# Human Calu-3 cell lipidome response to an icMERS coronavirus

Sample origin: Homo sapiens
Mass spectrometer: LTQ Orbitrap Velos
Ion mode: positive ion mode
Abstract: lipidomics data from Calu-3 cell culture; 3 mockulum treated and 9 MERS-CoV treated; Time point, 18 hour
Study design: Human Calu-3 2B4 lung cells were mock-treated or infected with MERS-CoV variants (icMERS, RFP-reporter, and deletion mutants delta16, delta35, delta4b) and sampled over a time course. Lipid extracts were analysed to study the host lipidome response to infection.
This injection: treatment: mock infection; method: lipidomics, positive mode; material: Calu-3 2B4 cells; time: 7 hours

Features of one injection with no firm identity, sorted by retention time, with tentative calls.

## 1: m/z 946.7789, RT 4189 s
601.5625:100 929.7970:71 625.5568:51[C45H71N+•] 673.5283:19[C41H71NO6+•] 647.5427:12 623.5360:11[C42H71O3+] 603.5579:11[C39H73NO3+•] 599.5699:11 649.5922:7[C45H77O2+] 313.2307:7 911.7784:6 339.2706:6 311.2873:5 627.5372:5 929.1077:4 293.2573:3 287.1666:3 269.1396:2 643.5912:2 645.5501:1 597.5270:1 927.9666:1 887.7953:1 309.2531:1 285.2104:1 602.3537:1 367.3644:1 629.5778:1
ID: Tentative composition C61H104NO6+. Class: Glycerolipids. Estimated probability 0.80.

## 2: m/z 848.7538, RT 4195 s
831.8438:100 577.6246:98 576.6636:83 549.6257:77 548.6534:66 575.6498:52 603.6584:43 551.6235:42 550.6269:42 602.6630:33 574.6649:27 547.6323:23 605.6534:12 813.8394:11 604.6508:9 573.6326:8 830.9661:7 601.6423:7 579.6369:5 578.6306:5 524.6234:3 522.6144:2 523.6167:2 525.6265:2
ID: Tentative composition C53H100NO6+. What was isolated is the M+2 isotope of that ion.

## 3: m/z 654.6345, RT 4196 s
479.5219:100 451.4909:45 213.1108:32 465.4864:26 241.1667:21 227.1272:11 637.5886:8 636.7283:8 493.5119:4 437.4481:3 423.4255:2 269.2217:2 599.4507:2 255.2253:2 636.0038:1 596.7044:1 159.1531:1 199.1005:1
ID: Tentative composition C41H84NO4+. This scan alone may not settle the call.

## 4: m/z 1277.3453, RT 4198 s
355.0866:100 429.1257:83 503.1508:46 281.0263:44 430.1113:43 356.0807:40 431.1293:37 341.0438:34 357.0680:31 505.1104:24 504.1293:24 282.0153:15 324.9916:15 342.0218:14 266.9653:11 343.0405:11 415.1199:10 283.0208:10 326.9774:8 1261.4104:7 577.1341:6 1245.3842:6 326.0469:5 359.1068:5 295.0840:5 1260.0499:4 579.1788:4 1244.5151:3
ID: Likely siloxane background ion. This scan alone may not settle the call. Estimated probability 0.93.

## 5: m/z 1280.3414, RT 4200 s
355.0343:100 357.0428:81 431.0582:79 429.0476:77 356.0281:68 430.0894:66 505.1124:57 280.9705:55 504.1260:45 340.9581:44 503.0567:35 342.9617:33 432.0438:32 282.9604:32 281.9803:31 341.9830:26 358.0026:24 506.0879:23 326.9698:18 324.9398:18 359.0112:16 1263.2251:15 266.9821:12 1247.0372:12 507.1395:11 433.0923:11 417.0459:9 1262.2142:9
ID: Likely siloxane background ion. This scan alone may not settle the call. Estimated probability 0.93.

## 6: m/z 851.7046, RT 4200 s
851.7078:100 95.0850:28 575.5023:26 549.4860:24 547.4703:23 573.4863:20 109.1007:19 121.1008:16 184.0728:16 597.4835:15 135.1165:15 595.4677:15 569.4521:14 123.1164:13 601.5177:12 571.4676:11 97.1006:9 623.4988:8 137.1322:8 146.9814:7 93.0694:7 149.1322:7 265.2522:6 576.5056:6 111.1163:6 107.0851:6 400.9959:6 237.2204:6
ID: Fragments with one fitting formula: 149.1322 C11H17+, 137.1322 C10H17+, 135.1165 C10H15+, 123.1164 C9H15+, 121.1008 C9H13+, 111.1163 C8H15+, 109.1007 C8H13+, 107.0851 C8H11+, 97.1006 C7H13+, 95.0850 C7H11+, 93.0694 C7H9+.

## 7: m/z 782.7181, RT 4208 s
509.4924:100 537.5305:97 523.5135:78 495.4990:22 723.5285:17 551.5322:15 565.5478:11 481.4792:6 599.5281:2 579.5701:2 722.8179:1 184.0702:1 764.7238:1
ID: Tentative composition C48H96NO6+.

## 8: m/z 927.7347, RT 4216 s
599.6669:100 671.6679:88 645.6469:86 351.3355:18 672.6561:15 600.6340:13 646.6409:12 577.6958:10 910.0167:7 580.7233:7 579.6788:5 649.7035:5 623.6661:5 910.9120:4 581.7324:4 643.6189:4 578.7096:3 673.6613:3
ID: Composition C59H100NaO6+; not identified further. This scan alone may not settle the call.

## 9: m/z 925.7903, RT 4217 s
579.5688:100[C38H75O3+] 908.8091:73 578.5848:67[C38H76NO2+] 580.5554:52[C41H72O+•] 577.5930:17 625.5667:17[C41H73N2O2+] 907.8870:17 626.5665:15 651.5662:13[C39H75N2O5+] 652.6288:9 624.5613:7 650.6006:7 312.2096:6 890.8219:5 576.5956:5 654.6726:4[C42H88NO3+] 311.1841:4 313.2376:4 575.5166:4 602.5590:3 628.6508:3 294.1936:3 906.9486:3 314.2219:2 601.5240:2 627.5486:2 315.2454:2 339.3549:2
ID: Tentative composition C58H105N2O6+. This ion alone may not settle the call. Estimated probability 0.63.

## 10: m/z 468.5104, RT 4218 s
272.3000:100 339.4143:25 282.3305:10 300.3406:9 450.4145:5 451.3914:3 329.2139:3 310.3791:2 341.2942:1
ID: Tentative composition C31H66NO+. This scan alone may not settle the call. Some main peaks are unassigned, so the spectrum may be mixed.

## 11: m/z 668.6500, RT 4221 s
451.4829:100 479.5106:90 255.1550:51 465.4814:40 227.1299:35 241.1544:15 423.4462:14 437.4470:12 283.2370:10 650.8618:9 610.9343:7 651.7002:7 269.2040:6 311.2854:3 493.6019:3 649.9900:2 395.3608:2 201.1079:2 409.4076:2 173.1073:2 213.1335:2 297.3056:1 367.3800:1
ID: Tentative composition C42H86NO4+. This scan alone may not settle the call.

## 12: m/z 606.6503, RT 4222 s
606.6537:100[C41H84NO+ (precursor)] 294.3151:15[C20H40N+] 352.3932:15[C24H50N+] 588.6437:11[C41H82N+ loss of H2O] 589.6462:4 353.3962:3 296.3308:2[C20H42N+] 350.3778:2[C24H48N+] 295.3185:2 298.3098:2[C19H40NO+] 356.3880:2[C23H50NO+] 338.3774:1[C23H48N+] 280.2994:1[C19H38N+] 495.2645:1 354.3727:1
ID: Tentative composition C41H84NO+. Estimated probability 0.61.
Candidates for C41H83NO [M+H]+, with the chance of each: CCCCCCCCC=CCCCCCCCC[N+](C)([O-])CCCCCCCCCCCCCCCCCCCCCC (in silico): 19%; none of these: 81%

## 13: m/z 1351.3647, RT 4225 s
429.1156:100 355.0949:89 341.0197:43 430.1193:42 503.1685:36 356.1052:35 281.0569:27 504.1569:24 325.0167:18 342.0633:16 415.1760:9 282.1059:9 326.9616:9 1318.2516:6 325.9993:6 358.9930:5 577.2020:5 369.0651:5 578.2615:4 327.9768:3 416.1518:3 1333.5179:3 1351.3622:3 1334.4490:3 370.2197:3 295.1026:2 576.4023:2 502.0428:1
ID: Likely siloxane background ion. This scan alone may not settle the call. Estimated probability 0.93.

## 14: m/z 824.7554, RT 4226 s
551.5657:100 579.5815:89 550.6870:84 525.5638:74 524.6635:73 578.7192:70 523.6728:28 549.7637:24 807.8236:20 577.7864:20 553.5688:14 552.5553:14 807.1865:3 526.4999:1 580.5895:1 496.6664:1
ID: Tentative composition C51H100NO6+. What was isolated is the M+2 isotope of that ion.

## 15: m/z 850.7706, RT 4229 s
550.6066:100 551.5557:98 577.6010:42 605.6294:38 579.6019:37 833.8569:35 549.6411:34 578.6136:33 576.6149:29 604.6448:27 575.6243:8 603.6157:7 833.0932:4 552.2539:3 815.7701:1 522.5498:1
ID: Tentative composition C53H102NO6+. What was isolated is the M+2 isotope of that ion.
